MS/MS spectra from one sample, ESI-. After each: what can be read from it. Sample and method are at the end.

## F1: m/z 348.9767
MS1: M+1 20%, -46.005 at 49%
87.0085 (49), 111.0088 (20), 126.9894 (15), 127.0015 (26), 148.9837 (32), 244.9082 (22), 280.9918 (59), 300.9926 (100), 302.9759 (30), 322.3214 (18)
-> No annotation. RT 2.3 min. Energy setting: 40.

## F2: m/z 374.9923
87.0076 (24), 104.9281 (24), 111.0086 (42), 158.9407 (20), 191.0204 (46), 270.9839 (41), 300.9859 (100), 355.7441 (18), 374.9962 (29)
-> Unknown. The spectrum may be mixed. RT 2.3 min. Energy setting: 40.

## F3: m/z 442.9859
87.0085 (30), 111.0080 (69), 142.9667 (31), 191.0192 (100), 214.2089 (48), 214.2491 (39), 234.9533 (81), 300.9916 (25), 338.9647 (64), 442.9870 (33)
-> Unknown. The spectrum may be mixed. RT 2.3 min. Energy setting: 40.

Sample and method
Source: Triticum aestivum
MS platform: Thermo Q Exactive HF-X Orbitrap
Preparation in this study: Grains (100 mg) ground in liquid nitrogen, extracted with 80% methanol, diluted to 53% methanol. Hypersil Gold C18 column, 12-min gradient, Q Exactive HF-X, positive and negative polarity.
Sample metadata: method: negative polarity, C18; strain: Zhengmai 7698; material: grain; extract: 80% methanol; cultivar: ZM7698
Project: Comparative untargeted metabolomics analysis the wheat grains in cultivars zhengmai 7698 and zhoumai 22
